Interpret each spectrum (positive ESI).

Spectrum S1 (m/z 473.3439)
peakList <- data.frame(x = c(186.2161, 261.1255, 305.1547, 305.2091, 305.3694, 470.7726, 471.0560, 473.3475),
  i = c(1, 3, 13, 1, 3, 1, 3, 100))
[M+Na]+ of C24H50O7; a weak lead is Hexaethylene glycol monododecyl ether, CCCCCCCCCCCCOCCOCCOCCOCCOCCOCCO or something close to it. A better scan would help confirm this. tR 518 s.
Peak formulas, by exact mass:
- 305.1547 C12H26NaO7+
- 473.3475 precursor
Possible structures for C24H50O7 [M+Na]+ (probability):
- Hexaethylene glycol monododecyl ether, CCCCCCCCCCCCOCCOCCOCCOCCOCCOCCO: 50%
- not listed: 50%

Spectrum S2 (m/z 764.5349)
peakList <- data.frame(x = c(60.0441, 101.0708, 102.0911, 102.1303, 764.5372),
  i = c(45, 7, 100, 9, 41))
Fragments with one fitting formula: 101.0708 C4H9N2O+, 60.0441 C2H6NO+. No formula scored well. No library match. tR 519 s.

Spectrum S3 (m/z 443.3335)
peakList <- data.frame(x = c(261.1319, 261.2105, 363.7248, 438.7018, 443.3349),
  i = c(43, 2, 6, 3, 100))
Tentative composition C23H48NaO6+. A better scan would help confirm this. tR 508 s.
Peak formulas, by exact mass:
- 261.1319 C10H22NaO6+
- 443.3349 precursor
Possible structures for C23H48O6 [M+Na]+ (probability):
- 2-[2-[2-[2-(2-tridecoxyethoxy)ethoxy]ethoxy]ethoxy]ethanol, CCCCCCCCCCCCCOCCOCCOCCOCCOCCO: 19%
- CC(C)CCCCCCCCCCOCCOCCOCCOCCOCCO: 3%
- CCCCCCCCCC(CCC)OCCOCCOCCOCCOCCO: 3%
- not listed: 75%

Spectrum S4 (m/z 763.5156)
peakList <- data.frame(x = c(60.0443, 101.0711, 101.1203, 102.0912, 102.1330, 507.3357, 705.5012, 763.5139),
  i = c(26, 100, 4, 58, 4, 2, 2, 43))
Fragments with one fitting formula: 101.0711 C4H9N2O+, 60.0443 C2H6NO+. No formula scored well. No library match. tR 524 s.

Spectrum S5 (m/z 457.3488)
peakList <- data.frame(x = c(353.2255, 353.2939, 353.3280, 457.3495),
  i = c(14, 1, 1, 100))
Tentative composition C24H50NaO6+. A better scan would help confirm this. tR 522 s.

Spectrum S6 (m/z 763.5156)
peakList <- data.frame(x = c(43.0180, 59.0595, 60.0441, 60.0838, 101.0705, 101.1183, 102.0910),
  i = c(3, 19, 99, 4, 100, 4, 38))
Fragments with one fitting formula: 101.0705 C4H9N2O+, 60.0441 C2H6NO+, 59.0595 C2H7N2+. No formula scored well. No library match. tR 522 s.

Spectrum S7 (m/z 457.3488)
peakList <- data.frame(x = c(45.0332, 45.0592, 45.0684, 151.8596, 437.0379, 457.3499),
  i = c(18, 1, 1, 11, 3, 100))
Tentative composition C24H50NaO6+. A better scan would help confirm this. tR 498 s.
Peak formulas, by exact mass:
- 45.0332 C2H5O+
- 457.3499 precursor
Possible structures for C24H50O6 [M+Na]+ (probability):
- CCCCCCCCCCCCCCOCCOCCOCCOCCOCCO: 22%
- not listed: 78%

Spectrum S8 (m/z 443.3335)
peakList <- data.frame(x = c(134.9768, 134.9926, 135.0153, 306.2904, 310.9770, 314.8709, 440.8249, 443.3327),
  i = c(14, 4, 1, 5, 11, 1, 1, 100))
Tentative composition C23H48NaO6+. A better scan would help confirm this. tR 500 s.

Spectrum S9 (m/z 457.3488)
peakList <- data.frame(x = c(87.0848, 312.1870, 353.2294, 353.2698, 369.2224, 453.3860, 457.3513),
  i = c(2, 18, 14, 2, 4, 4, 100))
Tentative composition C24H50NaO6+. A better scan would help confirm this. tR 518 s.

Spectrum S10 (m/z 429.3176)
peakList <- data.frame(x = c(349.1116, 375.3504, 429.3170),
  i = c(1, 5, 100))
Tentative composition C22H46NaO6+. A better scan would help confirm this. tR 507 s.

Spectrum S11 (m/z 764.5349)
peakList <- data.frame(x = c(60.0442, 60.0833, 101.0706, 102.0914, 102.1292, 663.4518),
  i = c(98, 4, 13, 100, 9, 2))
Fragments with one fitting formula: 101.0706 C4H9N2O+, 60.0442 C2H6NO+. No formula scored well. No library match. tR 522 s.

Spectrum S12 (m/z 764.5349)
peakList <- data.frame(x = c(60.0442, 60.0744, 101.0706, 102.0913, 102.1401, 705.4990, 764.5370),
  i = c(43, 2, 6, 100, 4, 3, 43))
Fragments with one fitting formula: 101.0706 C4H9N2O+, 60.0442 C2H6NO+. No formula scored well. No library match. tR 526 s.

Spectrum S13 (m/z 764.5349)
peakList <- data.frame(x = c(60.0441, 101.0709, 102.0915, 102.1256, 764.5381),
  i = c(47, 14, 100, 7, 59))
Fragments with one fitting formula: 101.0709 C4H9N2O+, 60.0441 C2H6NO+. No formula scored well. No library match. tR 520 s.

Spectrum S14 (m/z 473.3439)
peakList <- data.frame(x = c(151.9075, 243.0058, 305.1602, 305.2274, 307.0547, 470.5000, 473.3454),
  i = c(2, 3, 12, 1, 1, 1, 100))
Tentative composition C24H50NaO7+. tR 502 s.

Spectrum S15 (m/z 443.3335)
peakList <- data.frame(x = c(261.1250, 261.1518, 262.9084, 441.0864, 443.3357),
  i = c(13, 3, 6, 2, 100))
Tentative composition C23H48NaO6+. A better scan would help confirm this. tR 517 s.

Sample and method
Species: Thapsia garganica
Preparation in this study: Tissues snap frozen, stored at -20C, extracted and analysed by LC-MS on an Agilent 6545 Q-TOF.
Data set: Thapsia Chemical Defense
Tags: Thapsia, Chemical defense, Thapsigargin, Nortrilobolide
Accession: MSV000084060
